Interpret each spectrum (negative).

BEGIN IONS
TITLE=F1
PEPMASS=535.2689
78.959 45 O3P-
96.960 10
96.969 6 H2O4P-
152.996 100 C3H6O5P-
353.138 11 C14H26O8P-
535.270 73 C25H44O10P- (precursor)
END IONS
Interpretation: Ion C25H44O10P-, likely [M-H]- of C25H45O10P; structure open. Collision energy 27.5.

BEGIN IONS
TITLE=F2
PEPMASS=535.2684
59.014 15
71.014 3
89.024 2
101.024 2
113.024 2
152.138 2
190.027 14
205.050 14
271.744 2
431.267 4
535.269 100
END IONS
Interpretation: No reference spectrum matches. Candidate ion formulas, none certain: C25H44O10P- 0.83. If right, neutral C25H45O10P, [M-H]-. Under C25H44O10P-: assigned ions: 205.050 C11H9O4-, 113.024 C5H5O3-, 101.024 C4H5O3-, 89.024 C3H5O3-, 71.014 C3H3O2-, 59.014 C2H3O2-. Collision energy 27.5.

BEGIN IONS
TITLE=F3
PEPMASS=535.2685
78.959 32 O3P-
96.970 5 H2O4P-
152.996 100 C3H6O5P-
171.007 4 C3H8O6P-
449.196 6 C20H34O9P- (loss of C5H10O)
535.268 43 C25H44O10P- (precursor)
END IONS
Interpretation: Ion C25H44O10P-, likely [M-H]- of C25H45O10P; structure open. Collision energy 27.5.

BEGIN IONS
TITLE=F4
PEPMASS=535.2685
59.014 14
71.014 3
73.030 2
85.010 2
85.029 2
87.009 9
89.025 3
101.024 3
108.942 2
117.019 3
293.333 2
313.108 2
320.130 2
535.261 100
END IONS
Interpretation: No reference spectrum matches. No formula scored well. By mass alone: 101.024 C4H5O3-, 89.025 C3H5O3-, 87.009 C3H3O3-, 85.029 C4H5O2-, 73.030 C3H5O2-, 71.014 C3H3O2-, 59.014 C2H3O2-. Commonly read as 89.025 (lactate), though other structures fit. Collision energy 27.5.

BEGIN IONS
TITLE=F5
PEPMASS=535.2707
201.093 1 C13H13O2-
202.027 2
219.103 6 C13H15O3-
245.079 1
258.090 1
305.156 4
306.089 1
307.134 6 C20H19O3-
321.076 4 C19H13O5-
349.145 26 C22H21O4-
387.218 5 C23H31O5-
405.230 3 C23H33O6-
499.247 1
517.262 8 C32H37O6- (loss of H2O)
533.258 2
535.271 100 C32H39O7- (precursor)
END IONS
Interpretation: Ion formula probably C32H39O7-. Collision energy 27.5.

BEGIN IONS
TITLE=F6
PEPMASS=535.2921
59.014 100 C2H3O2-
61.988 8
71.014 7 C3H3O2-
73.029 9 C3H5O2-
101.024 8 C4H5O3-
113.025 4 C5H5O3-
END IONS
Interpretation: Ion formula probably C29H43O9-. Collision energy 27.5.

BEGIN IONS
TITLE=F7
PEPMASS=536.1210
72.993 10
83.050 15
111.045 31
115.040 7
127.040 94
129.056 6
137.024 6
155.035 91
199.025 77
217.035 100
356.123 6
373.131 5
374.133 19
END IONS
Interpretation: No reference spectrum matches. No formula scored well. By mass alone: 155.035 C7H7O4-, 129.056 C6H9O3-, 127.040 C6H7O3-, 115.040 C5H7O3-, 111.045 C6H7O2-, 83.050 C5H7O-, 72.993 C2HO3-. Collision energy 27.5.

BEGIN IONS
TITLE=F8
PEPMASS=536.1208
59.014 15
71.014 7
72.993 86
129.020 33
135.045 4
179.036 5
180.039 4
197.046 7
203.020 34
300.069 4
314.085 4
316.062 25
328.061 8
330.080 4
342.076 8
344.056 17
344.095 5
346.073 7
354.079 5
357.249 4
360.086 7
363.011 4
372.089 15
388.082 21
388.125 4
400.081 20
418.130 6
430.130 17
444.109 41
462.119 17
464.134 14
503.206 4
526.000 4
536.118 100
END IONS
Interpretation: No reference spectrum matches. Candidate ion formulas, none certain: C27H22NO11- 0.45. Mass differences fit C2H2O3 to 462.119. By mass alone: 129.020 C5H5O4-, 72.993 C2HO3-, 71.014 C3H3O2-, 59.014 C2H3O2-. Collision energy 27.5.

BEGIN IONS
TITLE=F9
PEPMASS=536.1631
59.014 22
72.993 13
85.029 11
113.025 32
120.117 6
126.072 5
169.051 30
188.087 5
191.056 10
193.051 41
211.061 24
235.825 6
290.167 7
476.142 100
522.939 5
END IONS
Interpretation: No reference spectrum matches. Candidate ion formulas, none certain: C21H30NO15- 0.79. Under C21H30NO15-: peaks explained: 476.142 C19H26NO13-, 211.061 C10H11O5-, 193.051 C10H9O4-, 191.056 C7H11O6-, 169.051 C8H9O4-, 113.025 C5H5O3-, 85.029 C4H5O2-, 72.993 C2HO3-, 59.014 C2H3O2-. Mass differences fit C2H4O2 to 476.142. Collision energy 27.5.

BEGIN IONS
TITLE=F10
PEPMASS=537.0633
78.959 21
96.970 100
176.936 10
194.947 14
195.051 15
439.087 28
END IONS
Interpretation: Reads as inorganic or metal-containing ion. Collision energy 27.5.

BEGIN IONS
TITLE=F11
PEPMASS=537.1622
113.024 100 C5H5O3-
119.050 19 C8H7O-
163.040 28 C9H7O3-
217.087 5 C13H13O3-
261.077 16 C14H13O5-
END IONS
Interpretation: Ion formula probably C25H29O13-. Collision energy 27.5.

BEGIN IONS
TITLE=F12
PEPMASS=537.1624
85.029 19 C4H5O2-
135.045 100 C8H7O2-
147.045 9 C9H7O2-
179.035 39 C9H7O4-
233.082 68 C13H13O4-
277.072 10 C14H13O6-
439.125 15 C20H23O11- (loss of C5H6O2)
537.161 24 C25H29O13- (precursor)
END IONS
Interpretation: Ion C25H29O13-, likely [M-H]- of C25H30O13; structure open. Collision energy 27.5.

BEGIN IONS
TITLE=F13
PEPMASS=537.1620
113.024 100 C5H5O3-
119.050 14 C8H7O-
131.046 9
163.040 18 C9H7O3-
217.087 5 C13H13O3-
261.077 9 C14H13O5-
END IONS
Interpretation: Ion formula probably C25H29O13-. Collision energy 27.5.

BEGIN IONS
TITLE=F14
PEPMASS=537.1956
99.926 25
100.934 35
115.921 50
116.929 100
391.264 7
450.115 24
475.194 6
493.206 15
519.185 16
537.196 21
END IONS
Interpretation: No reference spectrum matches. No formula scored well. Mass differences fit H2O to 519.185, CO2 to 493.206. Collision energy 27.5.

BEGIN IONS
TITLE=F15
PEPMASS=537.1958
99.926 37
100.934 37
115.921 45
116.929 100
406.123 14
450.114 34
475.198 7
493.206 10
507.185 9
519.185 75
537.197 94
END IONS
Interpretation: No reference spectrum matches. No formula scored well. Mass differences fit H2O to 519.185, CO2 to 493.206. Collision energy 27.5.

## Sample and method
Organism listed for the study: Coptis chinensis
MS platform: Q Exactive
Data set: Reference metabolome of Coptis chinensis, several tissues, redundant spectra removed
